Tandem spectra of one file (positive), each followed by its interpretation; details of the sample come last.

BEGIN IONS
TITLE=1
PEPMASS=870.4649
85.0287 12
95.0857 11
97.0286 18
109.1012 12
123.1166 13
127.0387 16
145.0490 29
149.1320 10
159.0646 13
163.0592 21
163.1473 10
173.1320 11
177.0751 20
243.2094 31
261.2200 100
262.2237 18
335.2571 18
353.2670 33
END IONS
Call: Small ions: 123.1166 C9H15+, 109.1012 C8H13+, 97.0286 C5H5O2+, 95.0857 C7H11+, 85.0287 C4H5O2+. No confident formula. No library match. RT = 14.3 min

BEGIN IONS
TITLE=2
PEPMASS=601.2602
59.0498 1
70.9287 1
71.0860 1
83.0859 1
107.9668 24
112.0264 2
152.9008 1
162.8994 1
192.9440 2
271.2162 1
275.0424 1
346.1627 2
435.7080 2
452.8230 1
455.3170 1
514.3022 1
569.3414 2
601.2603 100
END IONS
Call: Small ions: 83.0859 C6H11+, 59.0498 C3H7O+. No confident formula. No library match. RT = 15.2 min

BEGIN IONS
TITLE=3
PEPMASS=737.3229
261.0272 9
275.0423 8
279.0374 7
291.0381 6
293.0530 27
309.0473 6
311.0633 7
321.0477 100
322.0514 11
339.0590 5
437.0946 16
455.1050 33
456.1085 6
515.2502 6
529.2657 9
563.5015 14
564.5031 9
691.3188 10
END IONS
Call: No confident formula. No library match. RT = 15.2 min

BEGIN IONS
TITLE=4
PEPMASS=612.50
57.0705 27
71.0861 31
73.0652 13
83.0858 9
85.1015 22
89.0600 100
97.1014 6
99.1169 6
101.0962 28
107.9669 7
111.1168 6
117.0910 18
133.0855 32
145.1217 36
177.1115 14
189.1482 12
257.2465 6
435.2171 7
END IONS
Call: Small ions: 111.1168 C8H15+, 99.1169 C7H15+, 97.1014 C7H13+, 89.0600 C4H9O2+, 85.1015 C6H13+, 83.0858 C6H11+, 73.0652 C4H9O+, 71.0861 C5H11+, 57.0705 C4H9+. No confident formula. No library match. RT = 16.8 min

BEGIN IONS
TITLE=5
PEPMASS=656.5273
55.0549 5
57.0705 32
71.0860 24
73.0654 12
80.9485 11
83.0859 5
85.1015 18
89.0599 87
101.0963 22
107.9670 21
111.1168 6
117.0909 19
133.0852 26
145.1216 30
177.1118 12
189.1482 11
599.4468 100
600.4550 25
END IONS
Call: Small ions: 111.1168 C8H15+, 101.0963 C6H13O+, 89.0599 C4H9O2+, 85.1015 C6H13+, 73.0654 C4H9O+, 71.0860 C5H11+, 57.0705 C4H9+. No confident formula. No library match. RT = 16.0 min

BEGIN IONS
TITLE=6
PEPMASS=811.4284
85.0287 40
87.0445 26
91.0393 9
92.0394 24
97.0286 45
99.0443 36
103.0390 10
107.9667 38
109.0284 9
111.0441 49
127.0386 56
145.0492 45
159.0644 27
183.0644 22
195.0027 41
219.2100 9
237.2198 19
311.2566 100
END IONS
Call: Small ions: 103.0390 C4H7O3+, 99.0443 C5H7O2+, 97.0286 C5H5O2+, 91.0393 C3H7O3+, 87.0445 C4H7O2+, 85.0287 C4H5O2+. No confident formula. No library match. RT = 14.2 min

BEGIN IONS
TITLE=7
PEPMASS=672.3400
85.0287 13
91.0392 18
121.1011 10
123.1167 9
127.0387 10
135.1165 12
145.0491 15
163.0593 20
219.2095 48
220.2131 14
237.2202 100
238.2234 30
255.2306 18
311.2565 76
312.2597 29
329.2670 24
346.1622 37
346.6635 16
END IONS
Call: Small ions: 135.1165 C10H15+, 123.1167 C9H15+, 121.1011 C9H13+, 91.0392 C3H7O3+, 85.0287 C4H5O2+. No confident formula. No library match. RT = 15.2 min

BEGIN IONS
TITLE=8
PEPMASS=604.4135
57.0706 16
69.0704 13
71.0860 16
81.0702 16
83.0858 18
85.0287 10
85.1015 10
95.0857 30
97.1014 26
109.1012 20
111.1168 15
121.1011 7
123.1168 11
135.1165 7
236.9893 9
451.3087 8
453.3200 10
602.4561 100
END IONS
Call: Small ions: 135.1165 C10H15+, 123.1168 C9H15+, 121.1011 C9H13+, 111.1168 C8H15+, 109.1012 C8H13+, 97.1014 C7H13+, 95.0857 C7H11+, 85.1015 C6H13+, 85.0287 C4H5O2+, 83.0858 C6H11+, 81.0702 C6H9+, 71.0860 C5H11+, 69.0704 C5H9+, 57.0706 C4H9+. No confident formula. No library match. RT = 16.7 min

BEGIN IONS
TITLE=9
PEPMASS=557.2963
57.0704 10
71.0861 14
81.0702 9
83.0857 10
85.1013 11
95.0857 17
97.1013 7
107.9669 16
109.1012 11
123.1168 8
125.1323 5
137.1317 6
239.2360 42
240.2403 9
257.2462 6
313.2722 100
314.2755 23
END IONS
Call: Small ions: 123.1168 C9H15+, 109.1012 C8H13+, 97.1013 C7H13+, 95.0857 C7H11+, 85.1013 C6H13+, 83.0857 C6H11+, 81.0702 C6H9+, 71.0861 C5H11+, 57.0704 C4H9+. No confident formula. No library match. RT = 14.0 min

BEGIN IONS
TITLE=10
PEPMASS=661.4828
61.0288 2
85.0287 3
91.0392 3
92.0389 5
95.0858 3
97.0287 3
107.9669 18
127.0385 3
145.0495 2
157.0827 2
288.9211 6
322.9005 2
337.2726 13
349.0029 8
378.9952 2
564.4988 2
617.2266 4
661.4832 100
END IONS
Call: Small ions: 97.0287 C5H5O2+, 95.0858 C7H11+, 91.0392 C3H7O3+, 85.0287 C4H5O2+, 61.0288 C2H5O2+. No confident formula. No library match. RT = 15.4 min

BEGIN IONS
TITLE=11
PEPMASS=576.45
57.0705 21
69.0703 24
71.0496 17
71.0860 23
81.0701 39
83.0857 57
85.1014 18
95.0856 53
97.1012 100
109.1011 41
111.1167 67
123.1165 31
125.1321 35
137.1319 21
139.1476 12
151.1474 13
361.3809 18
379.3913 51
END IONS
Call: Small ions: 125.1321 C9H17+, 123.1165 C9H15+, 111.1167 C8H15+, 109.1011 C8H13+, 97.1012 C7H13+, 95.0856 C7H11+, 85.1014 C6H13+, 83.0857 C6H11+, 81.0701 C6H9+, 71.0860 C5H11+, 71.0496 C4H7O+, 69.0703 C5H9+, 57.0705 C4H9+. No confident formula. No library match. RT = 17.4 min

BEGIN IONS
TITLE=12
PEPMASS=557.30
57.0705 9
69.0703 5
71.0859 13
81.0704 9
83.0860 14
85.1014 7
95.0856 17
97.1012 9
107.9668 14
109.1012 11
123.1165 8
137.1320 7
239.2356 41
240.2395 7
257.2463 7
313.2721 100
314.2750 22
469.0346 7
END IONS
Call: Small ions: 123.1165 C9H15+, 109.1012 C8H13+, 97.1012 C7H13+, 95.0856 C7H11+, 85.1014 C6H13+, 83.0860 C6H11+, 81.0704 C6H9+, 71.0859 C5H11+, 69.0703 C5H9+, 57.0705 C4H9+. No confident formula. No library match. RT = 14.7 min

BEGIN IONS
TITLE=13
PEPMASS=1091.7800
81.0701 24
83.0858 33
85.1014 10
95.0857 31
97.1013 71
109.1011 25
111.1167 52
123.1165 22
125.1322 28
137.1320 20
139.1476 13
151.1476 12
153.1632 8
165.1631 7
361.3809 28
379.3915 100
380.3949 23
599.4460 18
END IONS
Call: Small ions: 125.1322 C9H17+, 123.1165 C9H15+, 111.1167 C8H15+, 109.1011 C8H13+, 97.1013 C7H13+, 95.0857 C7H11+, 85.1014 C6H13+, 83.0858 C6H11+, 81.0701 C6H9+. No confident formula. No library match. RT = 16.5 min

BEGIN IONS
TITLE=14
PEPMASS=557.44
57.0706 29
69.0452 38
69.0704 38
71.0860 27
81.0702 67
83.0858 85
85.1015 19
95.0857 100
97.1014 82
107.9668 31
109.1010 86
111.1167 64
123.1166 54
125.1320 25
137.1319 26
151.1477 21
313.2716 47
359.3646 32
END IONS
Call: Small ions: 123.1166 C9H15+, 111.1167 C8H15+, 109.1010 C8H13+, 97.1014 C7H13+, 95.0857 C7H11+, 85.1015 C6H13+, 83.0858 C6H11+, 81.0702 C6H9+, 71.0860 C5H11+, 69.0704 C5H9+, 69.0452 C3H5N2+, 57.0706 C4H9+. No confident formula. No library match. RT = 16.9 min

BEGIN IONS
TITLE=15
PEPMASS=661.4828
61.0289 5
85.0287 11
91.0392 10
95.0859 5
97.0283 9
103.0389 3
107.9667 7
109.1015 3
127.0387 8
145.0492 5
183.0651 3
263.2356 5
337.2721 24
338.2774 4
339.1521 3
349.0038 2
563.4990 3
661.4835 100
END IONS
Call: Small ions: 109.1015 C8H13+, 103.0389 C4H7O3+, 95.0859 C7H11+, 91.0392 C3H7O3+, 85.0287 C4H5O2+, 61.0289 C2H5O2+. No confident formula. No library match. RT = 15.8 min

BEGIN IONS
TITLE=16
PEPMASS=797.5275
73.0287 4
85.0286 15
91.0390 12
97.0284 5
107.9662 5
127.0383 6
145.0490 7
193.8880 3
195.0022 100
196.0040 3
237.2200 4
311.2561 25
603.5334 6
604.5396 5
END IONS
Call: Small ions: 91.0390 C3H7O3+, 85.0286 C4H5O2+. No confident formula. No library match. RT = 13.9 min

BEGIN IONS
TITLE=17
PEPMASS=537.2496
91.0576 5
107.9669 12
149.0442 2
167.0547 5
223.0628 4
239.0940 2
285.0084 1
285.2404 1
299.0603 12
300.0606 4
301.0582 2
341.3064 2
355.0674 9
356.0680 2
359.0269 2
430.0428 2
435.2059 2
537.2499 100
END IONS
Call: No confident formula. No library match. RT = 15.1 min

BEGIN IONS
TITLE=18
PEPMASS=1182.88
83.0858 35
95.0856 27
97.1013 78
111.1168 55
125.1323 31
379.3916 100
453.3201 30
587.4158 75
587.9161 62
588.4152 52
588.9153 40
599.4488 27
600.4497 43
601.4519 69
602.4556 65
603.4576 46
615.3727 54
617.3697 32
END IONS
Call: Small ions: 125.1323 C9H17+, 111.1168 C8H15+, 97.1013 C7H13+, 95.0856 C7H11+, 83.0858 C6H11+. No confident formula. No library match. RT = 16.2 min

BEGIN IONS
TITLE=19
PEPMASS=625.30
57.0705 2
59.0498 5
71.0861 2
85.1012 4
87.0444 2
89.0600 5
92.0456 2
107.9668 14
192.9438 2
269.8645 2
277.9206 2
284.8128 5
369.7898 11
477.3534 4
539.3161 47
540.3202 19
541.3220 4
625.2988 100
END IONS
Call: Small ions: 89.0600 C4H9O2+, 85.1012 C6H13+, 59.0498 C3H7O+. No confident formula. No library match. RT = 17.5 min

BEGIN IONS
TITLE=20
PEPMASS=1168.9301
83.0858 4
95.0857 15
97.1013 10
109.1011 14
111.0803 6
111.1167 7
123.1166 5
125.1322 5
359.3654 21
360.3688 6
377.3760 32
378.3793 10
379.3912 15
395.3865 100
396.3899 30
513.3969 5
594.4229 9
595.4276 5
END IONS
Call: Small ions: 111.1167 C8H15+, 109.1011 C8H13+, 97.1013 C7H13+, 95.0857 C7H11+. No confident formula. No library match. RT = 16.6 min

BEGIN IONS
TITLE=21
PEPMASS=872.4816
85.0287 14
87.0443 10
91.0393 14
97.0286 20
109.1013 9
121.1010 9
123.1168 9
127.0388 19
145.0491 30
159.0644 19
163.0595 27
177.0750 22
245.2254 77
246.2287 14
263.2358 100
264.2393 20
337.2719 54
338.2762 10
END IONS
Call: Small ions: 123.1168 C9H15+, 121.1010 C9H13+, 109.1013 C8H13+, 97.0286 C5H5O2+, 91.0393 C3H7O3+, 87.0443 C4H7O2+, 85.0287 C4H5O2+. No confident formula. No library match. RT = 15.0 min

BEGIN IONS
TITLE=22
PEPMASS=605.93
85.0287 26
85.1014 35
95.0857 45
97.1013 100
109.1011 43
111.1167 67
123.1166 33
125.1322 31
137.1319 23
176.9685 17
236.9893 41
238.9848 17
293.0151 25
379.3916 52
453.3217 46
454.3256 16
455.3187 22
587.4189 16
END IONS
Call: Small ions: 125.1322 C9H17+, 123.1166 C9H15+, 111.1167 C8H15+, 109.1011 C8H13+, 97.1013 C7H13+, 95.0857 C7H11+, 85.1014 C6H13+, 85.0287 C4H5O2+. No confident formula. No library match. RT = 16.2 min

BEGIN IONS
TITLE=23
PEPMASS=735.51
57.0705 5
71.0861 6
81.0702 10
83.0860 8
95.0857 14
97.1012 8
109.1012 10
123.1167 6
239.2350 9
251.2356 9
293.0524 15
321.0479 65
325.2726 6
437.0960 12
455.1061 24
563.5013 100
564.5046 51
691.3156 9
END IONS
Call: Small ions: 123.1167 C9H15+, 109.1012 C8H13+, 97.1012 C7H13+, 95.0857 C7H11+, 83.0860 C6H11+, 81.0702 C6H9+, 71.0861 C5H11+, 57.0705 C4H9+. No confident formula. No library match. RT = 15.3 min

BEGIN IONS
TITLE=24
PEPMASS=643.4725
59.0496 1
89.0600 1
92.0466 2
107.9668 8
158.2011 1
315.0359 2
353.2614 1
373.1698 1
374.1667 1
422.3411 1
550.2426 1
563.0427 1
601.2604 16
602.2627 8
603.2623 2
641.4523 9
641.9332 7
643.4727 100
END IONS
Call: Small ions: 89.0600 C4H9O2+, 59.0496 C3H7O+. No confident formula. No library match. RT = 15.9 min

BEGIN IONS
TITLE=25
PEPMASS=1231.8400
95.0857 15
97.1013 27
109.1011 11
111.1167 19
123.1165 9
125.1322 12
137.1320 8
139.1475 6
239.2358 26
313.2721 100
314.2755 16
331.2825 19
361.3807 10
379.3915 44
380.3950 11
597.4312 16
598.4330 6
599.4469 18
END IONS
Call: Small ions: 125.1322 C9H17+, 123.1165 C9H15+, 111.1167 C8H15+, 109.1011 C8H13+, 97.1013 C7H13+, 95.0857 C7H11+. No confident formula. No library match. RT = 16.5 min

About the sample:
Organism: Nostoc punctiforme
Acquired on: Q Exactive
Study design: Nostoc punctiforme wild type and a pks2 knockout mutant were grown on nitrogen-replete (BG11) and nitrogen-free (BG110) agar. Colonies and surrounding agar were extracted to compare metabolite profiles between mutant and wild type.
Preparation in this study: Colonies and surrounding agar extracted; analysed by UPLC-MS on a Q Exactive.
Strain: ATCC 29133 (PCC 73102)
Extract: colony and surrounding agar
Genotype: pks2 knockout
Study: Nostoc punctiforme ATCC 29133
